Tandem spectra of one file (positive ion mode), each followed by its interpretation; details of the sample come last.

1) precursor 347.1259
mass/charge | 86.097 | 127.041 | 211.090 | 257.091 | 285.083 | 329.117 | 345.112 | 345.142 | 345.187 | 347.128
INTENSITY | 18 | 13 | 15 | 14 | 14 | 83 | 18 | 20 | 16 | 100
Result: Best ion formula, uncertain: C17H19N2O6+. A better scan would help confirm this. Retention 3.7 min.

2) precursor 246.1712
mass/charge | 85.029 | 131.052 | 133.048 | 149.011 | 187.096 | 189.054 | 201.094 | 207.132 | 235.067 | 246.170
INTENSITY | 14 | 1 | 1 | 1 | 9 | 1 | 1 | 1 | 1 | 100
annotation | C4H5O2+ loss of C8H19NO2 | - | - | - | C9H15O4+ loss of C3H9N | - | - | - | - | C12H24NO4+ (precursor)
Result: Best ion formula, uncertain: C12H24NO4+. Confidence 0.58. Retention 3.4 min.

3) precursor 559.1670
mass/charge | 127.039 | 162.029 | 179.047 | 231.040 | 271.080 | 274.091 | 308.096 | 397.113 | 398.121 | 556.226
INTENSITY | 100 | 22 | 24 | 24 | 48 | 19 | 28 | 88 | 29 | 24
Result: Neutral losses: C6H10O5 to 397.113. Retention 3.3 min.

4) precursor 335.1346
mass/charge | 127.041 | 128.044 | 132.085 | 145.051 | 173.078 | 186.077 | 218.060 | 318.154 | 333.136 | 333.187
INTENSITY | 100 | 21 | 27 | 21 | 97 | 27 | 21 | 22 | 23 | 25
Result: Unknown. Retention 3.6 min.

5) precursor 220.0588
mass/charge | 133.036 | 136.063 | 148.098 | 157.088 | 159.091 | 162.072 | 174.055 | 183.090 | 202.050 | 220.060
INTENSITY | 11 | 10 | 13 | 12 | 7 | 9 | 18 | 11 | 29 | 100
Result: The ion is C9H11NNaO4+. Another ion of the same compound would help confirm this. Retention 3.2 min.

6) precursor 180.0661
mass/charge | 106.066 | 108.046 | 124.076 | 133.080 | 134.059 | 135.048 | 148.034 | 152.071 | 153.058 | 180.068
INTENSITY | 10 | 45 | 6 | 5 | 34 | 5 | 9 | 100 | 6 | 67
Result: Neutral losses: CO to 152.071, C2H2O3 to 106.066. Low-mass fragments fit 108.046 C6H6NO+, 106.066 C7H8N+. Retention 3.1 min.

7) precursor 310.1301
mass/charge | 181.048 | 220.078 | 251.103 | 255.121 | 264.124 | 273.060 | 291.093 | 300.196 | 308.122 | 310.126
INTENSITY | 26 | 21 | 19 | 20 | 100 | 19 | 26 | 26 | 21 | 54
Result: Neutral losses: CH2O2 to 264.124. Retention 3.6 min.

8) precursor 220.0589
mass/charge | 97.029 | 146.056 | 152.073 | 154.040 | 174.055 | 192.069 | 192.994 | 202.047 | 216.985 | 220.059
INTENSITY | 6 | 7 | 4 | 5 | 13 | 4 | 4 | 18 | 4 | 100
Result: The ion is C9H11NNaO4+. Another ion of the same compound would help confirm this. Retention 3.2 min.

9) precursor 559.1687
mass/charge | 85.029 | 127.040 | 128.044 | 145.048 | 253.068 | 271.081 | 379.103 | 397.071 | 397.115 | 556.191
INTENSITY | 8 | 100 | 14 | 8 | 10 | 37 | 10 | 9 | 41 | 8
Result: Neutral losses: C6H10O5 to 397.115. Low-mass fragments fit 85.029 C4H5O2+. Retention 3.4 min.

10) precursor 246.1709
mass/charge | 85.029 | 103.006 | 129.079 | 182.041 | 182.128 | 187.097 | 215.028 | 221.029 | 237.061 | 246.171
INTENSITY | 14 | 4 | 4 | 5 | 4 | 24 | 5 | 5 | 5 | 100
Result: Best ion formula, uncertain: C12H24NO4+. Retention 3.3 min.

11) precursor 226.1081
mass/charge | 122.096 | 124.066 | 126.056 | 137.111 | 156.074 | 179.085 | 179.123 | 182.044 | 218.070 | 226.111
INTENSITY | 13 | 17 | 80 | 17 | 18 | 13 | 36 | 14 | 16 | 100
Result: Low-mass fragments fit 122.096 C8H12N+. Retention 3.5 min.

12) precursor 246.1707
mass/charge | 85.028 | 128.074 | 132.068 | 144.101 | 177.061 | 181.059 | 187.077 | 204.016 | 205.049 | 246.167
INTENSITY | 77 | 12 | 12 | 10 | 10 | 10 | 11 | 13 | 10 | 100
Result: Formula candidates: C12H24NO4+ 0.13. Retention 3.3 min.

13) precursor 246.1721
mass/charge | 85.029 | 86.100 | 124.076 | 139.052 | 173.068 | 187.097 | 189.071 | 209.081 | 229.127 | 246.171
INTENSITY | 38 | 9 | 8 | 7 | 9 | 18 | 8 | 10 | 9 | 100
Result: The ion is C12H24NO4+. A better scan would help confirm this. Retention 3.3 min.

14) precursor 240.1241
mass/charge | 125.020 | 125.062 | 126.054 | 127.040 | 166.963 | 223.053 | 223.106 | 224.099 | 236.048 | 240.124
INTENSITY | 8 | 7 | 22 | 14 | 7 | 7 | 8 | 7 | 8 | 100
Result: No confident match or formula. Retention 3.3 min.

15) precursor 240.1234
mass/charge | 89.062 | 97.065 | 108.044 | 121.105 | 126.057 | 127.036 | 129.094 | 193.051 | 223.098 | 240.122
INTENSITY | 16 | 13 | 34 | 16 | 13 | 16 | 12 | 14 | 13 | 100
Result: Best ion formula, uncertain: C12H18NO4+. Retention 3.3 min.

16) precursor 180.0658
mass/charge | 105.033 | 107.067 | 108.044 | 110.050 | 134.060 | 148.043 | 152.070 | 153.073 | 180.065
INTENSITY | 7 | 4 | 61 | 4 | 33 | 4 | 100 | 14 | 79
annotation | C7H5O+ loss of C2H5NO2 | - | C6H6NO+ loss of C3H4O2 | - | C8H8NO+ loss of CH2O2 | - | C8H10NO2+ loss of CO | - | C9H10NO3+ (precursor)
Result: C9H10NO3+; most likely C9H9NO3 as [M+H]+. No structure assigned. Confidence 0.87. Retention 3.1 min.

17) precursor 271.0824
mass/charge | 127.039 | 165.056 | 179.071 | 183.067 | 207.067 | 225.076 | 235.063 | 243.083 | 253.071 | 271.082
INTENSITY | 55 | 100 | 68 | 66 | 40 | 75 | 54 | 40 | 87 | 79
annotation | C6H7O3+ loss of C6H8O4 | C9H9O3+ loss of C3H6O4 | C10H11O3+ loss of C2H4O4 | - | C11H11O4+ loss of CH2O2 + H2O | C11H13O5+ loss of CH2O2 | - | - | C12H13O6+ loss of H2O | C12H15O7+ (precursor)
Result: C12H15O7+; most likely C12H14O7 as [M+H]+. No structure assigned. Confidence 0.78. Retention 3.1 min.

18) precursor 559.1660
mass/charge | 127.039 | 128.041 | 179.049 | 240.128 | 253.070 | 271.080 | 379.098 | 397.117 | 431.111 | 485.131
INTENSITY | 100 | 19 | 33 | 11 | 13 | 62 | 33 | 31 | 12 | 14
annotation | C6H7O3+ | - | C13H7O+ | - | C12H13O6+ | C12H15O7+ | - | C18H21O10+ loss of C6H10O5 | - | C21H25O13+ loss of C3H6O2
Result: Best ion formula, uncertain: C24H31O15+. Confidence 0.59. Retention 3.3 min.

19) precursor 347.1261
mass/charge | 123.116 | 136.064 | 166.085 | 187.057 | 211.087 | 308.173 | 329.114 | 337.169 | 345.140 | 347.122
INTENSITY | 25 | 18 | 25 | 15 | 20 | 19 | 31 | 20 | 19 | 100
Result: Best ion formula, uncertain: C17H19N2O6+. A better scan would help confirm this. Retention 3.5 min.

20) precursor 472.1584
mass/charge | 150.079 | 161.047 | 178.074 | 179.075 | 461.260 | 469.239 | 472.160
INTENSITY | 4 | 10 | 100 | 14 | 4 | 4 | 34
annotation | - | C7H5N4O+ | - | - | - | - | C20H22N7O7+ (precursor)
Result: C20H22N7O7+; most likely C20H21N7O7 as [M+H]+. No structure assigned. Confidence 0.89. Retention 3.3 min.
Possible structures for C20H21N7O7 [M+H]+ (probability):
10-Formyldihydrofolate, Nc1nc2c(c(=O)[nH]1)N=C(CN(C=O)c1ccc(C(=O)NC(CCC(=O)O)C(=O)O)cc1)CN2: 0.47
Nc1nc2c(c(=O)[nH]1)N=C(CNc1ccc(C(=O)N(C=O)C(CCC(=O)O)C(=O)O)cc1)CN2: 0.03
not listed: 0.50

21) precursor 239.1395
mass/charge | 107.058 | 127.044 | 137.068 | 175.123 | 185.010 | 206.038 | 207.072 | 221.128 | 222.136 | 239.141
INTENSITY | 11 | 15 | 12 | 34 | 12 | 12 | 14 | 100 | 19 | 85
annotation | - | - | - | C11H15N2+ loss of CH2O2 + H2O | - | - | - | C12H17N2O2+ loss of H2O | - | C12H19N2O3+ (precursor)
Result: Best ion formula, uncertain: C12H19N2O3+. Confidence 0.52. Retention 3.7 min.

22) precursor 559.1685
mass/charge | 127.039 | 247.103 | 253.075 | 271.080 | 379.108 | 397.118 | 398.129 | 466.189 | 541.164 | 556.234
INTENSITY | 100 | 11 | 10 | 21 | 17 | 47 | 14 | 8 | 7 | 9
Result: Neutral losses: C6H10O5 to 397.118, C6H12O6 to 379.108. Retention 3.4 min.

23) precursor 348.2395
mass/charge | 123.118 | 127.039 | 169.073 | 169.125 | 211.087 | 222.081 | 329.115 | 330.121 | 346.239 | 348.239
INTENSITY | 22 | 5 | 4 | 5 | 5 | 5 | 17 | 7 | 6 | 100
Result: Low-mass fragments fit 123.118 C9H15+. Retention 3.6 min.

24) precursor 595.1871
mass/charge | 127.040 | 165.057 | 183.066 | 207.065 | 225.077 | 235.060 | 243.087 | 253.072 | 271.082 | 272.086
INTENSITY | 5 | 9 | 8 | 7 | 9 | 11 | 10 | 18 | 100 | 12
annotation | C6H7O3+ | - | C9H11O4+ | C11H11O4+ | C11H13O5+ | C12H11O5+ | C11H15O6+ | C12H13O6+ | C12H15O7+ | -
Result: Best ion formula, uncertain: C24H35O17+. Confidence 0.69. Retention 3.2 min.

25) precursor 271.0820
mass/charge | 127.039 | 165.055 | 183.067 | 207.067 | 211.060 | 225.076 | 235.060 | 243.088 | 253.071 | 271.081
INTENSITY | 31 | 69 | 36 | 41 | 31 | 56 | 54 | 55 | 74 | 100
annotation | C6H7O3+ loss of C6H8O4 | C9H9O3+ loss of C3H6O4 | C9H11O4+ loss of C3H4O3 | C11H11O4+ loss of CH2O2 + H2O | C10H11O5+ loss of C2H4O2 | C11H13O5+ loss of CH2O2 | C12H11O5+ loss of 2 H2O | C11H15O6+ loss of CO | C12H13O6+ loss of H2O | C12H15O7+ (precursor)
Result: C12H15O7+; most likely C12H14O7 as [M+H]+. No structure assigned. Confidence 0.79. Retention 3.1 min.

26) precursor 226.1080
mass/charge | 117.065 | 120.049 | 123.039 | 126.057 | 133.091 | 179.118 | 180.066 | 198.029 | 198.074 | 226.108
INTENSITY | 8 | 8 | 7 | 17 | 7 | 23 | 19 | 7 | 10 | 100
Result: Best ion formula, uncertain: C11H16NO4+. A better scan would help confirm this. Retention 3.4 min.

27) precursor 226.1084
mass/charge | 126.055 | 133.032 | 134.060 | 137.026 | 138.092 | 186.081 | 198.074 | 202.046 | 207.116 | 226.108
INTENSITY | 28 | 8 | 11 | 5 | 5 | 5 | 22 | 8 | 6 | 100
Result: Best ion formula, uncertain: C11H16NO4+. A better scan would help confirm this. Retention 3.5 min.

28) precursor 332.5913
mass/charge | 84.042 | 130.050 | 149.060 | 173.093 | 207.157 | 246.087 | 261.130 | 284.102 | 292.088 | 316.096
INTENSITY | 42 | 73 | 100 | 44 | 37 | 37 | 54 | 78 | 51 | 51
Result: Low-mass fragments fit 130.050 C5H8NO3+. Retention 3.1 min.

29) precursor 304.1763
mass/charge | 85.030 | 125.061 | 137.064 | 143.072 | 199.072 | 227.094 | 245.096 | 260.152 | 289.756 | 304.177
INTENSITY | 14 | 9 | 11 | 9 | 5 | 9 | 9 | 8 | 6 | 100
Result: The ion is C14H26NO6+. A better scan would help confirm this. Retention 3.2 min.

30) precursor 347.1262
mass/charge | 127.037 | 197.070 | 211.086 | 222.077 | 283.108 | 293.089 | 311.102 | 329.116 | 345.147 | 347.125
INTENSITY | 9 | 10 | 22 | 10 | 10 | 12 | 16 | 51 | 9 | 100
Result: Neutral losses: H2O to 329.116. Retention 3.7 min.

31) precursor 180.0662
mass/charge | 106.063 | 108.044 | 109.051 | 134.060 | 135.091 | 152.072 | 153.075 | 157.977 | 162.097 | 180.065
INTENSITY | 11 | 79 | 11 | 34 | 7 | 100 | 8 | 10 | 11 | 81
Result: The ion is C9H10NO3+. A better scan would help confirm this. Retention 3.1 min.

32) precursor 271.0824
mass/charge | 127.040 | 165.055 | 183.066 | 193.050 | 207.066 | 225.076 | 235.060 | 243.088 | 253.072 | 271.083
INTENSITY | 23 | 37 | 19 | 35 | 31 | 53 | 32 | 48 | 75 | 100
annotation | C6H7O3+ loss of C6H8O4 | C9H9O3+ loss of C3H6O4 | C9H11O4+ loss of C3H4O3 | C10H9O4+ loss of C2H6O3 | C11H11O4+ loss of CH2O2 + H2O | C11H13O5+ loss of CH2O2 | C12H11O5+ loss of 2 H2O | C11H15O6+ loss of CO | C12H13O6+ loss of H2O | C12H15O7+ (precursor)
Result: C12H15O7+; most likely C12H14O7 as [M+H]+. No structure assigned. Confidence 0.79. Retention 3.1 min.

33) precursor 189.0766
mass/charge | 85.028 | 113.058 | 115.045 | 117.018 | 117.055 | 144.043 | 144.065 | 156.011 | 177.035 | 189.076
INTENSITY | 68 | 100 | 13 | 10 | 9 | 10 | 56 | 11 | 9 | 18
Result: Low-mass fragments fit 117.055 C5H9O3+, 85.028 C4H5O2+. Retention 3.1 min.

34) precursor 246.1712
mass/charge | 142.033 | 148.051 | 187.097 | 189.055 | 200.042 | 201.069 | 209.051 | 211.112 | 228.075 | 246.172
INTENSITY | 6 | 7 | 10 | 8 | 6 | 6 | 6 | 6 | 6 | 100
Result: The ion is C12H24NO4+. A better scan would help confirm this. Retention 3.3 min.

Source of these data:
Organism or sample type: Mus musculus
MS platform: Bruker impact HD (Q-TOF)
Preparation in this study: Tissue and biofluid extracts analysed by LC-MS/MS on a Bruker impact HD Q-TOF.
Study design: Metabolomics of maternal and fetal tissues and biofluids in a mouse maternal immune stimulation (MIA) model at embryonic day 17.5. Dams were injected with saline or poly(I:C), and many organs were sampled to study the fetomaternal metabolome and the microbiome's role.
Treatment: poly(I:C) (maternal immune stimulation)
Time: embryonic day 17.5
Material: maternal liver
Study: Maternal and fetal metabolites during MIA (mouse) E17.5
